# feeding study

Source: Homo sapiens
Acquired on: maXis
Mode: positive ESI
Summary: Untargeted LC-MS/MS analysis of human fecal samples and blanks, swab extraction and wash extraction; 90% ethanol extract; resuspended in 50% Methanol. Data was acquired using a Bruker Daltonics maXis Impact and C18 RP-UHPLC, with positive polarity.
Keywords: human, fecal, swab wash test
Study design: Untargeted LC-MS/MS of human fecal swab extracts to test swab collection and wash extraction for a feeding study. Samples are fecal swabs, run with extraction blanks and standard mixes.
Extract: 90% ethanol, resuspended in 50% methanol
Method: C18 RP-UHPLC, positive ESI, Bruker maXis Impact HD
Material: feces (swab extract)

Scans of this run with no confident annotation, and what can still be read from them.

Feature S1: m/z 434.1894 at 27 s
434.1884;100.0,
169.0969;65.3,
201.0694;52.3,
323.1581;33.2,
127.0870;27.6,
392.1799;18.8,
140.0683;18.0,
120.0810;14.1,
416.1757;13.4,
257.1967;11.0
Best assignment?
C17H32N5O4S2+; most likely C17H31N5O4S2 as [M+H]+. No structure assigned. A better scan would help confirm this.
Peak assignments: m/z 120.0810 C8H10N+; m/z 127.0870 C6H11N2O+; m/z 169.0969 C8H13N2O2+; m/z 392.1799 C15H30N5O3S2+ loss of C2H2O; m/z 416.1757 C17H30N5O3S2+ loss of H2O; m/z 434.1884 precursor

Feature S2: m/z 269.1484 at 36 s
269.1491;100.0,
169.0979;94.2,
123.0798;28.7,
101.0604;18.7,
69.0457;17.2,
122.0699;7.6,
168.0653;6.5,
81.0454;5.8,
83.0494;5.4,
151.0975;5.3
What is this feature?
Ion formula probably C13H21N2O4+. A better scan would help confirm this.
Structure candidates for C13H21N2O4 [M]+, most likely first: O=C(O)CCCCn1cc[n+](CCCCC(=O)O)c1 (in silico) 0.10; other 0.90
Peak assignments: m/z 69.0457 C3H5N2+; m/z 81.0454 C4H5N2+; m/z 83.0494 C5H7O+; m/z 101.0604 C5H9O2+; m/z 123.0798 C8H11O+; m/z 151.0975 C6H15O4+; m/z 168.0653 C8H10NO3+; m/z 169.0979 C8H13N2O2+; m/z 269.1491 precursor

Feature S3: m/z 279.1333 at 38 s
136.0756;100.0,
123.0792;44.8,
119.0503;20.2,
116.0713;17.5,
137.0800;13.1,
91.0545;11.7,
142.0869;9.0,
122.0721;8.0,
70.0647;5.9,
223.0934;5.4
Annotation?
[M+H]+ of C14H18N2O4; a weak lead is tyrosyl-proline, NC(Cc1ccc(O)cc1)C(=O)N1CCCC1C(=O)O or something close to it. Likely class: Carboxylic acids and derivatives.
Structure candidates for C14H18N2O4 [M+H]+, most likely first: tyrosyl-proline, NC(Cc1ccc(O)cc1)C(=O)N1CCCC1C(=O)O 0.57; other 0.43
Peak assignments: m/z 70.0647 C4H8N+; m/z 91.0545 C7H7+; m/z 116.0713 C5H10NO2+; m/z 119.0503 C8H7O+; m/z 123.0792 C8H11O+; m/z 136.0756 C8H10NO+; m/z 142.0869 C7H12NO2+

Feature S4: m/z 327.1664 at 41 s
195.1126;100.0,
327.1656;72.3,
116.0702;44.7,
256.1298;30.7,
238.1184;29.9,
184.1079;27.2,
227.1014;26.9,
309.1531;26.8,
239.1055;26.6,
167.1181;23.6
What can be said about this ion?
C14H23N4O5+; most likely C14H22N4O5 as [M+H]+. No structure assigned.
Structure candidates for C14H22N4O5 [M+H]+, most likely first: Pro-Asn-Pro, NC(=O)CC(NC(=O)C1CCCN1)C(=O)N1CCCC1C(=O)O 0.05; Asn-Pro-Pro, NC(=O)CC(N)C(=O)N1CCCC1C(=O)N1CCCC1C(=O)O 0.05; other 0.90
Peak assignments: m/z 116.0702 C5H10NO2+; m/z 167.1181 C9H15N2O+; m/z 184.1079 C8H14N3O2+; m/z 195.1126 C10H15N2O2+; m/z 227.1014 C10H15N2O4+; m/z 238.1184 C11H16N3O3+ loss of C3H7NO2; m/z 256.1298 C11H18N3O4+ loss of C3H5NO; m/z 309.1531 C14H21N4O4+ loss of H2O; m/z 327.1656 precursor

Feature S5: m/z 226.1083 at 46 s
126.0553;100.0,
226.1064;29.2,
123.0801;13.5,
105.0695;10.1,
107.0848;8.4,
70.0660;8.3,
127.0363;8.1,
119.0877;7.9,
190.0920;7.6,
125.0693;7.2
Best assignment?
C11H16NO4+; most likely C11H15NO4 as [M+H]+. No structure assigned. A better scan would help confirm this.
Structure candidates for C11H15NO4 [M+H]+, most likely first: 5-(3-hydroxy-2-methyl-4-oxo-1-pyridinyl)pentanoic acid, Cc1c(O)c(=O)ccn1CCCCC(=O)O 0.20; other 0.80
Peak assignments: m/z 70.0660 C4H8N+; m/z 105.0695 C8H9+; m/z 107.0848 C8H11+; m/z 123.0801 C8H11O+; m/z 126.0553 C6H8NO2+; m/z 226.1064 precursor

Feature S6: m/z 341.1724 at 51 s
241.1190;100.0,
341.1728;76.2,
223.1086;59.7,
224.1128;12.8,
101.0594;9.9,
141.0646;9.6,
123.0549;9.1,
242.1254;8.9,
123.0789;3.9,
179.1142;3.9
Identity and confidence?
Formula candidates: C16H25N2O6+, score 0.08.

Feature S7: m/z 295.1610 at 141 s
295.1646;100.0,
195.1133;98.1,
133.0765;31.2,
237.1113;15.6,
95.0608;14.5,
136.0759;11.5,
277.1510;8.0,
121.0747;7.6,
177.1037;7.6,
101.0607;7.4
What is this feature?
Ion formula probably C15H23N2O4+.
Peak assignments: m/z 95.0608 C5H7N2+; m/z 101.0607 C5H9O2+; m/z 121.0747 C7H9N2+; m/z 133.0765 C8H9N2+; m/z 136.0759 C8H10NO+; m/z 177.1037 C10H13N2O+; m/z 195.1133 C10H15N2O2+; m/z 237.1113 C13H17O4+ loss of C2H6N2; m/z 295.1646 precursor

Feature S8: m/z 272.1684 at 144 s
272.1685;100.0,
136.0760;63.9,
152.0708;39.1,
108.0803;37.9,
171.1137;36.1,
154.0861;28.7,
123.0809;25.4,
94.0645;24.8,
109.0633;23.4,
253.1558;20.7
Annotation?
Formula candidates: C14H26NO2S+, score 0.47.

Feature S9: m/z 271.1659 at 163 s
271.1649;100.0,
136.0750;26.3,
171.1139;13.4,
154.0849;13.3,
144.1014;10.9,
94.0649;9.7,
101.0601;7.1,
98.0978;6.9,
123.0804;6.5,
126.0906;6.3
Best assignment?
C13H23N2O4+; most likely C13H22N2O4 as [M+H]+. No structure assigned.
Structure candidates for C13H22N2O4 [M+H]+, most likely first: O=C(O)CCCCN=CCC=NCCCCC(=O)O (in silico) 0.10; other 0.90
Peak assignments: m/z 94.0649 C6H8N+; m/z 98.0978 C6H12N+; m/z 101.0601 C5H9O2+; m/z 123.0804 C8H11O+; m/z 126.0906 C7H12NO+; m/z 136.0750 C8H10NO+; m/z 144.1014 C7H14NO2+; m/z 154.0849 C8H12NO2+; m/z 171.1139 C8H15N2O2+; m/z 271.1649 precursor

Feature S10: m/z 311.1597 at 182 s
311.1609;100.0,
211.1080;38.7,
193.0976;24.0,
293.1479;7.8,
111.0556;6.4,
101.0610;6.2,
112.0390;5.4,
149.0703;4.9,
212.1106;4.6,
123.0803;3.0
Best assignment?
Ion formula probably C15H23N2O5+.
Structure candidates for C15H22N2O5 [M+H]+, most likely first: 5-[[3-(4-carboxybutoxy)-2-pyridinyl]amino]pentanoic acid, O=C(O)CCCCNc1ncccc1OCCCCC(=O)O 0.31; O=C(O)CCCCN(CCCCC(=O)O)c1ncccc1O (in silico) 0.03; other 0.66
Peak assignments: m/z 101.0610 C5H9O2+; m/z 111.0556 C5H7N2O+; m/z 112.0390 C5H6NO2+; m/z 123.0803 C8H11O+; m/z 149.0703 C8H9N2O+; m/z 193.0976 C10H13N2O2+; m/z 211.1080 C10H15N2O3+; m/z 293.1479 C15H21N2O4+ loss of H2O; m/z 311.1609 precursor

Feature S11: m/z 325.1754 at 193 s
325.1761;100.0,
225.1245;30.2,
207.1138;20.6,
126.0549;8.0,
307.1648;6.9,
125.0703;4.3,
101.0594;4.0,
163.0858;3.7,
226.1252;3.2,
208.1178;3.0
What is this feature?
C16H25N2O5+; most likely C16H24N2O5 as [M+H]+. No structure assigned. A better scan would help confirm this.
Peak assignments: m/z 101.0594 C5H9O2+; m/z 125.0703 C6H9N2O+; m/z 126.0549 C6H8NO2+; m/z 163.0858 C9H11N2O+; m/z 207.1138 C11H15N2O2+; m/z 225.1245 C11H17N2O3+; m/z 307.1648 C16H23N2O4+ loss of H2O; m/z 325.1761 precursor

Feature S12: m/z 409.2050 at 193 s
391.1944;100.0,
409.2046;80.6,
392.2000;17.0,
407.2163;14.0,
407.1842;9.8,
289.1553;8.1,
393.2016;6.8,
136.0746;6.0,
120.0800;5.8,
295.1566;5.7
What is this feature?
C19H29N4O6+; most likely C19H28N4O6 as [M+H]+. No structure assigned. A better scan would help confirm this.
Peak assignments: m/z 120.0800 C8H10N+; m/z 289.1553 C16H21N2O3+; m/z 391.1944 C19H27N4O5+ loss of H2O; m/z 409.2046 precursor

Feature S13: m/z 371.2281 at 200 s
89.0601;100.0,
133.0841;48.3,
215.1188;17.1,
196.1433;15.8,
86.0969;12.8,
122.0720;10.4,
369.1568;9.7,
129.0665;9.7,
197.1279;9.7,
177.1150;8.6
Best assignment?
By mass alone: 89.0601 C4H9O2+, 86.0969 C5H12N+. Commonly read as 89.0601 (polyethylene glycol unit), though other structures fit.

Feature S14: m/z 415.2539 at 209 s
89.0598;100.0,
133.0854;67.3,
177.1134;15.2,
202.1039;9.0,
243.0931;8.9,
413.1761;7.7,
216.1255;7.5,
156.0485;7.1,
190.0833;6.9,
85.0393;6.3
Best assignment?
Likely Nonaethylene glycol, OCCOCCOCCOCCOCCOCCOCCOCCOCCO (C18H38O10, [M+H]+).
Structure candidates for C18H38O10 [M+H]+, most likely first: Nonaethylene glycol, OCCOCCOCCOCCOCCOCCOCCOCCOCCO 0.81; other 0.19
Peak assignments: m/z 89.0598 C4H9O2+ (piece *CCOCCO); m/z 133.0854 C6H13O3+ (piece *CCOCCOCCO); m/z 177.1134 C8H17O4+ (piece *CCOCCOCCOCCO)

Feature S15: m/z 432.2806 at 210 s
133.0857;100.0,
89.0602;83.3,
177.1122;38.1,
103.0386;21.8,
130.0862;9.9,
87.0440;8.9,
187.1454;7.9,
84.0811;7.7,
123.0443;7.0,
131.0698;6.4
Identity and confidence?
Likely Nonaethylene glycol, OCCOCCOCCOCCOCCOCCOCCOCCOCCO (C18H38O10, [M+NH4]+). Likely class: Organooxygen compounds.
Structure candidates for C18H38O10 [M+NH4]+, most likely first: Nonaethylene glycol, OCCOCCOCCOCCOCCOCCOCCOCCOCCO 0.83; other 0.17
Peak assignments: m/z 87.0440 C4H7O2+; m/z 89.0602 C4H9O2+ (piece *CCOCCO); m/z 103.0386 C4H7O3+; m/z 123.0443 C7H7O2+; m/z 131.0698 C6H11O3+; m/z 133.0857 C6H13O3+ (piece *CCOCCOCCO); m/z 177.1122 C8H17O4+ (piece *CCOCCOCCOCCO)

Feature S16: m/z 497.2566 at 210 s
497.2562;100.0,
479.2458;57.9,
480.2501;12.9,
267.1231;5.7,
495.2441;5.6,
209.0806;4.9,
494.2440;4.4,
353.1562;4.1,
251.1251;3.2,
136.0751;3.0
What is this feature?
Formula candidates: C27H34FN4O4+, score 0.11. Neutral losses: H2O to 479.2458.

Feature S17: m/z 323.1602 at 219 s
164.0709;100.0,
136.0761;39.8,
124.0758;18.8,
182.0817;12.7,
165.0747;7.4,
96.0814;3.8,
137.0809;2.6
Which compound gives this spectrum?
Ion formula probably C16H23N2O5+.
Peak assignments: m/z 124.0758 C7H10NO+; m/z 136.0761 C8H10NO+; m/z 164.0709 C9H10NO2+; m/z 182.0817 C9H12NO3+

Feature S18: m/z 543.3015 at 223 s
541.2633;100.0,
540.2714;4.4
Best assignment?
Composition C24H47O13+; not identified further. A better scan would help confirm this. Some main peaks are unassigned, so the spectrum may be mixed.

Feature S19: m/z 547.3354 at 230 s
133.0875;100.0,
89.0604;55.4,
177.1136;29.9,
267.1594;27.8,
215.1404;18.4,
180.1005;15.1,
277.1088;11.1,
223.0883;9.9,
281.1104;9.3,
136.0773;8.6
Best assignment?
Likely dodecaethylene glycol, OCCOCCOCCOCCOCCOCCOCCOCCOCCOCCOCCOCCO (C24H50O13, [M+H]+). Likely class: Organooxygen compounds.
Structure candidates for C24H50O13 [M+H]+, most likely first: dodecaethylene glycol, OCCOCCOCCOCCOCCOCCOCCOCCOCCOCCOCCOCCO 0.81; other 0.19
Peak assignments: m/z 89.0604 C4H9O2+ (piece *CCOCCO); m/z 133.0875 C6H13O3+ (piece *CCOCCOCCO); m/z 177.1136 C8H17O4+ (piece *CCOCCOCCOCCO); m/z 267.1594 C15H23O4+; m/z 277.1088 C15H17O5+

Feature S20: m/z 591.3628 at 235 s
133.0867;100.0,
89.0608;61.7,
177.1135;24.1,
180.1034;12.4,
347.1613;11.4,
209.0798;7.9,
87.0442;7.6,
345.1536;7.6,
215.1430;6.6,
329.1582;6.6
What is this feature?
Likely HO-PEG13-OH, OCCOCCOCCOCCOCCOCCOCCOCCOCCOCCOCCOCCOCCO (C26H54O14, [M+H]+). Likely class: Organooxygen compounds.
Structure candidates for C26H54O14 [M+H]+, most likely first: HO-PEG13-OH, OCCOCCOCCOCCOCCOCCOCCOCCOCCOCCOCCOCCOCCO 0.78; other 0.22
Peak assignments: m/z 87.0442 C4H7O2+; m/z 89.0608 C4H9O2+ (piece *CCOCCO); m/z 133.0867 C6H13O3+ (piece *CCOCCOCCO); m/z 177.1135 C8H17O4+ (piece *CCOCCOCCOCCO); m/z 209.0798 C11H13O4+; m/z 215.1430 C15H19O+

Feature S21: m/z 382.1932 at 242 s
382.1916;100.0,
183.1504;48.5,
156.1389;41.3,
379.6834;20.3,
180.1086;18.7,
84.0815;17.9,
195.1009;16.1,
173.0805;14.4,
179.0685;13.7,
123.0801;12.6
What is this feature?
By mass alone: 84.0815 C5H10N+. Commonly read as 84.0815 (lysine or pipecolate immonium), though other structures fit.

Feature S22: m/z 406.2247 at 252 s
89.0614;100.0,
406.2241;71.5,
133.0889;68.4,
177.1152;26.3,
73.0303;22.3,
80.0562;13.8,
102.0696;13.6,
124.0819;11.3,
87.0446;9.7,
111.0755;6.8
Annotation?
Ion formula probably C22H32NO6+. This spectrum alone may not be enough to confirm it.
Peak assignments: m/z 73.0303 C3H5O2+; m/z 87.0446 C4H7O2+; m/z 406.2241 precursor

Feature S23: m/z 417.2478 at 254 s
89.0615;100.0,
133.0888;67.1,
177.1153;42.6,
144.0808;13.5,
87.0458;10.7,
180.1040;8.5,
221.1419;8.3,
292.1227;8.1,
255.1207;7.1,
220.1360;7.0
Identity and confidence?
By mass alone: 89.0615 C4H9O2+, 87.0458 C4H7O2+. Commonly read as 89.0615 (polyethylene glycol unit), though other structures fit.

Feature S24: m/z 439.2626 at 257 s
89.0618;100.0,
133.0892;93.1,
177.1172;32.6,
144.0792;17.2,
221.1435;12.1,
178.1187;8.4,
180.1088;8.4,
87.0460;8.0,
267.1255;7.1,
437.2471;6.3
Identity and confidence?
By mass alone: 89.0618 C4H9O2+, 87.0460 C4H7O2+. Commonly read as 89.0618 (polyethylene glycol unit), though other structures fit.

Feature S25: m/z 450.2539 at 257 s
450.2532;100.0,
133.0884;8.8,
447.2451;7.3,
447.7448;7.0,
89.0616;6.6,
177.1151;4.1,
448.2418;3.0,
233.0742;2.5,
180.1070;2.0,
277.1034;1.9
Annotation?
By mass alone: 89.0616 C4H9O2+. Commonly read as 89.0616 (polyethylene glycol unit), though other structures fit.

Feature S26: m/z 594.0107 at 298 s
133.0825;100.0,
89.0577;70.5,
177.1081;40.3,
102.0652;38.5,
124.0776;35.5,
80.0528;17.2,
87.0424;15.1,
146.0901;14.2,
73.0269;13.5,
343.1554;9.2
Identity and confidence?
By mass alone: 124.0776 C7H10NO+, 87.0424 C4H7O2+, 73.0269 C3H5O2+.

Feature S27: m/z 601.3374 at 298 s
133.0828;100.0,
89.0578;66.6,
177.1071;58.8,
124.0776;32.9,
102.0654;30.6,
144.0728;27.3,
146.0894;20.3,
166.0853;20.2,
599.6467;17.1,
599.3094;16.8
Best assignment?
By mass alone: 124.0776 C7H10NO+.

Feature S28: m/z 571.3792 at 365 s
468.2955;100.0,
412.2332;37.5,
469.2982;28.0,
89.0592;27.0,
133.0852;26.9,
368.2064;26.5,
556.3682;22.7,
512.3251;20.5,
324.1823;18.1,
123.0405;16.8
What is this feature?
By mass alone: 89.0592 C4H9O2+. Commonly read as 89.0592 (polyethylene glycol unit), though other structures fit.

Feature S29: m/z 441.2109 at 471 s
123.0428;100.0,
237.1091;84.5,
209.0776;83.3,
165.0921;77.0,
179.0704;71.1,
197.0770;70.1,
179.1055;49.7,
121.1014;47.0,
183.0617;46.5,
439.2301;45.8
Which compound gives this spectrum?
Ion formula probably C20H34NaO9+. A better scan would help confirm this.
Peak assignments: m/z 121.1014 C9H13+; m/z 165.0921 C10H13O2+; m/z 179.0704 C10H11O3+; m/z 183.0617 C7H12NaO4+; m/z 197.0770 C8H14NaO4+; m/z 209.0776 C9H14NaO4+; m/z 237.1091 C11H18NaO4+

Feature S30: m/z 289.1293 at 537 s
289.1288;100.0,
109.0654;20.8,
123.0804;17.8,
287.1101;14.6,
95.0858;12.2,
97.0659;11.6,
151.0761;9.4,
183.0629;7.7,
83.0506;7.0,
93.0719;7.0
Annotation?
Formula candidates: C13H21O7+, score 0.55. The first would be C13H20O7 as [M+H]+. Under C13H21O7+: fragment formulas: 151.0761 C9H11O2+, 123.0804 C8H11O+, 109.0654 C7H9O+, 97.0659 C6H9O+, 95.0858 C7H11+, 93.0719 C7H9+, 83.0506 C5H7O+. Neutral losses: C6H12O6 to 109.0654.

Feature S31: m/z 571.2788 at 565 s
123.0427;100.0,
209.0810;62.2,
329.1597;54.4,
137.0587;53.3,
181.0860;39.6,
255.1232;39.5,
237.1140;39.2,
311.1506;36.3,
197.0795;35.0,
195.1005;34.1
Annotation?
Formula candidates: C28H43O12+, score 0.15.

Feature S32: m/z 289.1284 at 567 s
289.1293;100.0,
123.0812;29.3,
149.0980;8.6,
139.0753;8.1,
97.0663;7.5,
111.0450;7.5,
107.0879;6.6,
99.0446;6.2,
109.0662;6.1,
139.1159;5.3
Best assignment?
Formula candidates: C13H21O7+, score 0.70. The first would be C13H20O7 as [M+H]+. Under C13H21O7+: fragments: 149.0980 C10H13O+, 139.0753 C8H11O2+, 123.0812 C8H11O+, 111.0450 C6H7O2+, 109.0662 C7H9O+, 99.0446 C5H7O2+, 97.0663 C6H9O+. Neutral losses: C6H12O6 to 109.0662.

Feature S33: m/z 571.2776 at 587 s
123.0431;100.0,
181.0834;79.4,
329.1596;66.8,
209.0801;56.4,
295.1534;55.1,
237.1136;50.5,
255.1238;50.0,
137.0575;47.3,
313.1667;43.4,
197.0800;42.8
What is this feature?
No confident match or formula.

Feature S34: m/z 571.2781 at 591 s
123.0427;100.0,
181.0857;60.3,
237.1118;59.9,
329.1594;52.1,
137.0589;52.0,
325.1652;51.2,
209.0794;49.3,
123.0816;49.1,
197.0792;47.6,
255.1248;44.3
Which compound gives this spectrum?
Formula candidates: C28H43O12+, score 0.14.
